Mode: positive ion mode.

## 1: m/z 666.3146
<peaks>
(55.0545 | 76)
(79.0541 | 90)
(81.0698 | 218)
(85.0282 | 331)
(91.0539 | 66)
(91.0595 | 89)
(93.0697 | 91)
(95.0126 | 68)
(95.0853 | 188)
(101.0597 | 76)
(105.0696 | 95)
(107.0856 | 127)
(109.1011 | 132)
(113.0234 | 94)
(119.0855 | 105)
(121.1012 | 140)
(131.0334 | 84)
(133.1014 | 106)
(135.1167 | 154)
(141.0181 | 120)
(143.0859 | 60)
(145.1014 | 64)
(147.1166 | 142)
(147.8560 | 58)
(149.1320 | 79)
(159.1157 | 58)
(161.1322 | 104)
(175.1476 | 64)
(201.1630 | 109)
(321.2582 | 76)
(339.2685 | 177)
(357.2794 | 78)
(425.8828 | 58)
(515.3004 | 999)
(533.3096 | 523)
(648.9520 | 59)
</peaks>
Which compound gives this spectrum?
Likely formula C30H48O13S ([M+NH4]+, ion C30H52NO13S+). Class: Steroids and steroid derivatives. tR 325 s.
Peaks: 55.0545: C4H7+ | 79.0541: C6H7+ | 81.0698: C6H9+ | 85.0282: C4H5O2+ | 91.0539: C7H7+ | 93.0697: C7H9+ | 95.0126: C5H3O2+ | 95.0853: C7H11+ | 101.0597: C5H9O2+ | 105.0696: C8H9+ | 107.0856: C8H11+ | 109.1011: C8H13+ | 113.0234: C5H5O3+ | 119.0855: C9H11+ | 121.1012: C9H13+ | 131.0334: C5H7O4+ | 133.1014: C10H13+ | 135.1167: C10H15+ | 141.0181: C6H5O4+ | 143.0859: C11H11+ | 145.1014: C11H13+ | 147.1166: C11H15+ | 149.1320: C11H17+ | 159.1157: C12H15+ | 161.1322: C12H17+ | 175.1476: C13H19+ | 201.1630: C15H21+ | 321.2582: C24H33+ | 339.2685: C24H35O+ | 357.2794: C24H37O2+

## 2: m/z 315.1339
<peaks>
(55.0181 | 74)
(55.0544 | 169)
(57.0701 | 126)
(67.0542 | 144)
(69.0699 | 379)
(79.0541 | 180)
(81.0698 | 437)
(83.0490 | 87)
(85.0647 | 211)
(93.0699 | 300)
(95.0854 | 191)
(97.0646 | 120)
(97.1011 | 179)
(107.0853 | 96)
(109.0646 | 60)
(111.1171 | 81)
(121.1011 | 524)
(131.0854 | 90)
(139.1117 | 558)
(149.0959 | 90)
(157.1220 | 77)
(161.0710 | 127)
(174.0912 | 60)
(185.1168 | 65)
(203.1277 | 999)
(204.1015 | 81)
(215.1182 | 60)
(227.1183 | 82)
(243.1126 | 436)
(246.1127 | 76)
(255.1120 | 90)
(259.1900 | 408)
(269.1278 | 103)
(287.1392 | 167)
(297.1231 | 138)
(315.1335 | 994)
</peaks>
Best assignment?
Tentative composition C17H19N2O4+. A better scan would help confirm this. tR 326 s.
Peaks: 55.0181: C3H3O+ | 55.0544: C4H7+ | 57.0701: C4H9+ | 67.0542: C5H7+ | 69.0699: C5H9+ | 79.0541: C6H7+ | 81.0698: C6H9+ | 83.0490: C5H7O+ | 85.0647: C5H9O+ | 93.0699: C7H9+ | 95.0854: C7H11+ | 97.0646: C6H9O+ | 97.1011: C7H13+ | 107.0853: C8H11+ | 109.0646: C7H9O+ | 121.1011: C9H13+ (loss of C8H6N2O4) | 131.0854: C10H11+ (loss of C7H8N2O4) | 139.1117: C9H15O+ (loss of C8H4N2O3) | 149.0959: C10H13O+ (loss of C7H6N2O3) | 161.0710: C9H9N2O+ (loss of C8H10O3) | 174.0912: C11H12NO+ (loss of C6H7NO3) | 204.1015: C12H14NO2+ (loss of C5H5NO2) | 215.1182: C13H15N2O+ (loss of C4H4O3) | 227.1183: C14H15N2O+ (loss of C3H4O3) | 243.1126: C14H15N2O2+ (loss of C3H4O2) | 246.1127: C14H16NO3+ (loss of C3H3NO) | 255.1120: C15H15N2O2+ (loss of C2H4O2) | 269.1278: C16H17N2O2+ (loss of CH2O2) | 287.1392: C16H19N2O3+ (loss of CO) | 297.1231: C17H17N2O3+ (loss of H2O) | 315.1335: C17H19N2O4+ (precursor)

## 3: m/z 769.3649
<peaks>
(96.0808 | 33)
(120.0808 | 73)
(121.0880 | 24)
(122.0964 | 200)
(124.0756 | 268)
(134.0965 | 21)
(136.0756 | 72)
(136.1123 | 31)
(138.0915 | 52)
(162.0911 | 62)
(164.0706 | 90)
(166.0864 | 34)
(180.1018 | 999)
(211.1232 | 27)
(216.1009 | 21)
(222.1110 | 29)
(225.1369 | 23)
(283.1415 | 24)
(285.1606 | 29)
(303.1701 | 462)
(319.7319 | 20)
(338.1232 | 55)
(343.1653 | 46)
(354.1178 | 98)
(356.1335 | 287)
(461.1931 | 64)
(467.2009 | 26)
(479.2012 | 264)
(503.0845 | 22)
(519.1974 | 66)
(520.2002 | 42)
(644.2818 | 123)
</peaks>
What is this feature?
Likely formula C39H52N4O12 ([M+H]+, ion C39H53N4O12+). Class: Tetrapyrroles and derivatives. tR 326 s.
Peaks: 120.0808: C8H10N+ | 122.0964: C8H12N+ | 124.0756: C7H10NO+ | 136.0756: C8H10NO+ | 138.0915: C8H12NO+ | 162.0911: C10H12NO+ | 164.0706: C9H10NO2+ | 180.1018: C10H14NO2+ | 303.1701: C17H23N2O3+ | 338.1232: C16H20NO7+ | 343.1653: C19H23N2O4+ | 354.1178: C16H20NO8+ | 356.1335: C16H22NO8+ | 479.2012: C23H31N2O9+ | 519.1974: C25H31N2O10+ | 644.2818: C32H42N3O11+ (loss of C7H11NO)

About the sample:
Species: Mus musculus
Mass spectrometer: Q Exactive
Extract: 70% methanol
Genotype: Baat knockout
Material: feces
Dataset: BAAT knockout mouse metabolome
MassIVE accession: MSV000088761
